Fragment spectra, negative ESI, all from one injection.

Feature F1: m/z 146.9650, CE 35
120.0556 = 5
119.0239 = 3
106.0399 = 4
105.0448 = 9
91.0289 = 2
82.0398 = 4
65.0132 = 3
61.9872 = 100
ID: No confident formula. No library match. Elutes at 0.2 min.

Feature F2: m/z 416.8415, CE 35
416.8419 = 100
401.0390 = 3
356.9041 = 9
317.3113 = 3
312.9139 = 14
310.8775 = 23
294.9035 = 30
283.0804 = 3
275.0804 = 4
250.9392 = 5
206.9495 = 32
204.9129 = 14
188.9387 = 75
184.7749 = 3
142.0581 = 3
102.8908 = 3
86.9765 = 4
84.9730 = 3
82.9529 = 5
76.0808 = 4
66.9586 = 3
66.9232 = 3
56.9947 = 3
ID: Likely inorganic or metal-containing ion. Elutes at 0.7 min.

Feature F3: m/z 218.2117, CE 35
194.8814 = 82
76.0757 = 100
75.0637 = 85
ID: Best ion formula, uncertain: C12H28NO2-. Elutes at 0.7 min.

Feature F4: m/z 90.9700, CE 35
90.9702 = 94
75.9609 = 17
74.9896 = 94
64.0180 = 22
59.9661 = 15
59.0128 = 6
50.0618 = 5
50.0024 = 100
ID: No confident formula. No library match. The spectrum may be mixed. Elutes at 0.9 min.

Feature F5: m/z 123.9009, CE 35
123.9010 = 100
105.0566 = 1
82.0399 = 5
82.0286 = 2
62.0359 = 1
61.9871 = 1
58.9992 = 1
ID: No confident formula. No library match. Elutes at 1.1 min.

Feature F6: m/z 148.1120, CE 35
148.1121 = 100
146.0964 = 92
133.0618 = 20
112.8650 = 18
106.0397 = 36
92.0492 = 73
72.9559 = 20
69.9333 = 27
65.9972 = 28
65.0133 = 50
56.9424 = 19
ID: Ion C10H14N-, likely [M-H]- of C10H15N; structure open. Elutes at 1.2 min.

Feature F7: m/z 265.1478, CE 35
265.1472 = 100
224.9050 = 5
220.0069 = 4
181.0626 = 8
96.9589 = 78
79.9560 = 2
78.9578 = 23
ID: Formula candidates: C12H25O4S- (score 0.16, explains 34%). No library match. Elutes at 1.3 min.

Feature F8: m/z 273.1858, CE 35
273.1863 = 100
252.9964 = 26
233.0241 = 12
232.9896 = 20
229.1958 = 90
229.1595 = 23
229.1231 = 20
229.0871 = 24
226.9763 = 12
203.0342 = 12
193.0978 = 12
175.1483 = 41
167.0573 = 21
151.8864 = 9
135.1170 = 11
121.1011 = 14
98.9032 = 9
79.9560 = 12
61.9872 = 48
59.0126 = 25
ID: By mass alone: 135.1170 C10H15-, 121.1011 C9H13-, 59.0126 C2H3O2-. No confident formula. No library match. Elutes at 1.4 min.

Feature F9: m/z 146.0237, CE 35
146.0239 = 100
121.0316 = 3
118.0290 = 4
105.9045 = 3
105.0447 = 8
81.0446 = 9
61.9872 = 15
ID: By mass alone: 81.0446 C4H5N2-. No confident formula. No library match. Elutes at 2.0 min.

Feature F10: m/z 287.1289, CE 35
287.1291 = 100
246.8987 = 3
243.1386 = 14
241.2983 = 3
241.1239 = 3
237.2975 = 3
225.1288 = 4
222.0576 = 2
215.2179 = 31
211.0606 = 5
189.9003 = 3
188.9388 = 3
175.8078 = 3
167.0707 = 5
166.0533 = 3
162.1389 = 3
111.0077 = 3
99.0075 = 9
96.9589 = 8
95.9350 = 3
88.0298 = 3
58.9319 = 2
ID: By mass alone: 111.0077 C5H3O3-, 99.0075 C4H3O3-. No confident formula. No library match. Elutes at 2.2 min.

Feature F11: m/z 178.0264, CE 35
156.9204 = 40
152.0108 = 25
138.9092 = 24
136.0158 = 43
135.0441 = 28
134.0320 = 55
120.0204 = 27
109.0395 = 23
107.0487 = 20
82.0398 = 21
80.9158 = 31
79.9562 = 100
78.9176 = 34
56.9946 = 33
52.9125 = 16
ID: Neutral losses: C2H2O to 136.0158. By mass alone: 82.0398 C3H4N3-. No confident formula. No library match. Elutes at 2.5 min.

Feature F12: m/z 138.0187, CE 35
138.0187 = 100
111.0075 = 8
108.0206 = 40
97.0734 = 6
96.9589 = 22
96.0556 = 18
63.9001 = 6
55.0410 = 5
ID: Neutral losses: HCN to 111.0075. By mass alone: 111.0075 C5H3O3-. No confident formula. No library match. Elutes at 2.6 min.

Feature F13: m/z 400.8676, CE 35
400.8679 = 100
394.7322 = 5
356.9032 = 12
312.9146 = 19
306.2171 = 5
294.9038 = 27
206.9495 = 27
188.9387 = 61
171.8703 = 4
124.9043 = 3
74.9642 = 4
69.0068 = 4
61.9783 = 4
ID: Likely inorganic or metal-containing ion. Elutes at 2.6 min.

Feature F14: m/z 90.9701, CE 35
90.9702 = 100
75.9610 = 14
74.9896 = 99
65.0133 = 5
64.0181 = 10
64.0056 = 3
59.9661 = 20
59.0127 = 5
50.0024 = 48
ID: No confident formula. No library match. The spectrum may be mixed. Elutes at 2.6 min.

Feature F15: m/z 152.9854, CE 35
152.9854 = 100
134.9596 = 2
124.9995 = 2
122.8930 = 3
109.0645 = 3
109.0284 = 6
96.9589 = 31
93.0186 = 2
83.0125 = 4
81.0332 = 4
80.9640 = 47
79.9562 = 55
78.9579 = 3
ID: No confident formula. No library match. Elutes at 2.9 min.

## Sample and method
Mass spectrometer: Q Exactive
This injection: latitude and longitude as deposited: 48.15 N, 123.01 W; treatment: 13C7,15N-labelled homarine; setting: Puget Sound seawater, 8 m depth, summer; material: marine particulate matter on filter; time: 12 hours; method: HILIC negative mode DDA; dose: 90 nM
Project: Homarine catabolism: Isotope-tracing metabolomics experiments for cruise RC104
